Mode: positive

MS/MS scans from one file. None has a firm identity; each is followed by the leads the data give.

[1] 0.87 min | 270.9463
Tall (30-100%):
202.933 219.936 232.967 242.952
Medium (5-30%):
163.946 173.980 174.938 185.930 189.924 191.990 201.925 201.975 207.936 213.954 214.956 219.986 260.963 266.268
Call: Reads as inorganic or metal-containing ion.

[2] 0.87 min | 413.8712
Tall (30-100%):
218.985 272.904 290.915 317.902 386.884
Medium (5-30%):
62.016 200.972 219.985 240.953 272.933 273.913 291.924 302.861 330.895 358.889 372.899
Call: Reads as inorganic or metal-containing ion.

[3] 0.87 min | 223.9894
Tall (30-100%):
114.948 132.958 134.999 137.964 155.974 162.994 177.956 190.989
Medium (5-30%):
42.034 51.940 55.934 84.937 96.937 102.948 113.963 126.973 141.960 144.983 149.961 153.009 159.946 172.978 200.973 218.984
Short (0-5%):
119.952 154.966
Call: Reads as inorganic or metal-containing ion.

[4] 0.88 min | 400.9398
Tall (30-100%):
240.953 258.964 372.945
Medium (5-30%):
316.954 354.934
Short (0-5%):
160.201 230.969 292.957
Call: Reads as inorganic or metal-containing ion.

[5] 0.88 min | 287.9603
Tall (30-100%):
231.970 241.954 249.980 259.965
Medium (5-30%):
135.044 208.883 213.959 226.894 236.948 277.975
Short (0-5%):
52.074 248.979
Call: Reads as inorganic or metal-containing ion.

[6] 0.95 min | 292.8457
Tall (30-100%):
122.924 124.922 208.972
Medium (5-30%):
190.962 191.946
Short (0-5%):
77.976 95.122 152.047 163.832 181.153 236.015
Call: Reads as inorganic or metal-containing ion.

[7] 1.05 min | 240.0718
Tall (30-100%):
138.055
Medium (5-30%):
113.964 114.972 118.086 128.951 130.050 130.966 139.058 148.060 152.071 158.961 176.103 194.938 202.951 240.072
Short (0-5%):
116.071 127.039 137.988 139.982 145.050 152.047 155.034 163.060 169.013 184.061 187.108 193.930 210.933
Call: Composition C7H14NO8+; not identified further. This scan alone may not settle the call. Much of the strong signal is not assigned to this ion.

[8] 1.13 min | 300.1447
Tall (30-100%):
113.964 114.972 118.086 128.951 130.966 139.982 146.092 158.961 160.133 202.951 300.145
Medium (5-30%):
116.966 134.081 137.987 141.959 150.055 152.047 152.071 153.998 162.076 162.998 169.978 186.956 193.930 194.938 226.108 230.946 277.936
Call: Composition C14H22NO6+; not identified further. This scan alone may not settle the call. Much of the strong signal is not assigned to this ion.

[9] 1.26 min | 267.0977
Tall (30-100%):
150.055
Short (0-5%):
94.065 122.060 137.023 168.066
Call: Ion C12H15N2O5+, likely [M+H]+ of C12H14N2O5; structure open.
Fragment ions: 150.055: C8H8NO2+ | 122.060: C7H8NO+ | 94.065: C6H8N+

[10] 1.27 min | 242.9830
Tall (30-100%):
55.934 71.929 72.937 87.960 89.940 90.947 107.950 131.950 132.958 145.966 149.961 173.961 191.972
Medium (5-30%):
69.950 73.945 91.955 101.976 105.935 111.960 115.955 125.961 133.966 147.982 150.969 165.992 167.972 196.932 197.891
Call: Reads as inorganic or metal-containing ion.

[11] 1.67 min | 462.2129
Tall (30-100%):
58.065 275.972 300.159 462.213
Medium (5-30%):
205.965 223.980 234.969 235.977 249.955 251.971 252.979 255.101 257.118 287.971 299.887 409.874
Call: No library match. No formula scored well. Mass differences fit C6H10O5 to 300.159. By mass alone: 58.065 C3H8N+.

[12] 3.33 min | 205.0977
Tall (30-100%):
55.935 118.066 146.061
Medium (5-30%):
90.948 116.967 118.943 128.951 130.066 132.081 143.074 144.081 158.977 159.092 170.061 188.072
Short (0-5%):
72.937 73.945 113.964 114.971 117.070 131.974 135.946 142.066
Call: Tentatively Tryptophan, NC(Cc1c[nH]c2ccccc12)C(=O)O (C11H12N2O2, [M+H]+). Class: Indoles and derivatives. This scan alone may not settle the call.
Fragment ions: 170.061: C11H8NO+ loss of H2O + NH3 | 146.061: C9H8NO+ loss of C2H5NO | 144.081: C10H10N+ loss of CH3NO2 | 142.066: C10H8N+ loss of CH5NO2 | 132.081: C9H10N+ loss of C2H3NO2 | 130.066: C9H8N+ loss of C2H5NO2 | 118.066: C8H8N+ loss of C3H5NO2 | 117.070: C9H9+ loss of C2H4N2O2
Candidates for C11H12N2O2 [M+H]+, with the chance of each: Tryptophan, NC(Cc1c[nH]c2ccccc12)C(=O)O (0.67) | something else (0.33)

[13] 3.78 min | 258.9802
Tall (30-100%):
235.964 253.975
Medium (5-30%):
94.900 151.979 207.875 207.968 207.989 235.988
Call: Reads as inorganic or metal-containing ion.

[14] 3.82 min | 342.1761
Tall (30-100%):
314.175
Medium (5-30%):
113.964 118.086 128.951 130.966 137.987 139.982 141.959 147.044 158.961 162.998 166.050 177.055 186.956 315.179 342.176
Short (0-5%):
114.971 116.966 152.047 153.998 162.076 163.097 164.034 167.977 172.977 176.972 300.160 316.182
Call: Composition C13H28NO9+; not identified further. This scan alone may not settle the call. Much of the strong signal is not assigned to this ion.

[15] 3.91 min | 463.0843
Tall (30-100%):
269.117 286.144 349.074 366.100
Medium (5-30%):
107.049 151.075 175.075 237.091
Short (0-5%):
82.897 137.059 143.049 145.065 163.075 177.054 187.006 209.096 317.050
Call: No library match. Formula candidates: C20H20ClN4O5S+ 0.13. By mass alone: 151.075 C9H11O2+, 107.049 C7H7O+.

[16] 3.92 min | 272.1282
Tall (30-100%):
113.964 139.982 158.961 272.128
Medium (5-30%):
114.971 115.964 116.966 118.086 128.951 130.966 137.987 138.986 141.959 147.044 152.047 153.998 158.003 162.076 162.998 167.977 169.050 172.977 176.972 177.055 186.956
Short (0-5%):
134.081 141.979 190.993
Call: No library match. No formula scored well. By mass alone: 134.081 C5H12NO3+, 118.086 C5H12NO2+.

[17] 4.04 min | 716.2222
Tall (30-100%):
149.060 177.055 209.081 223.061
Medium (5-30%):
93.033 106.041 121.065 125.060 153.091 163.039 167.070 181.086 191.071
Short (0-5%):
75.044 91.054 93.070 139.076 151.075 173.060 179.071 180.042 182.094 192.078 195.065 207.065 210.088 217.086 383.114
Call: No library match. No formula scored well. By mass alone: 167.070 C9H11O3+, 153.091 C9H13O2+, 125.060 C7H9O2+, 121.065 C8H9O+, 93.033 C6H5O+.

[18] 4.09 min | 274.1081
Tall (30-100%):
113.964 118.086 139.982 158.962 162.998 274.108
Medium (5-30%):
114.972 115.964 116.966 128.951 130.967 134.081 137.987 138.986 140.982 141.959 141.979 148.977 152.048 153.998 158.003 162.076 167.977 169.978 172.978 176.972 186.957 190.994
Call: Composition C15H16NO4+; not identified further. This scan alone may not settle the call. Much of the strong signal is not assigned to this ion.

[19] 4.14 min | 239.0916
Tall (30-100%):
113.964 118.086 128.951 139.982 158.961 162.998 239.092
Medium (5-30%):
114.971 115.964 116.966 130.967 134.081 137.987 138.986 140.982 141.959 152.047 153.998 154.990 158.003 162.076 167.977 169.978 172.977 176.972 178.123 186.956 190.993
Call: Composition C12H15O5+; not identified further. This scan alone may not settle the call. Much of the strong signal is not assigned to this ion.
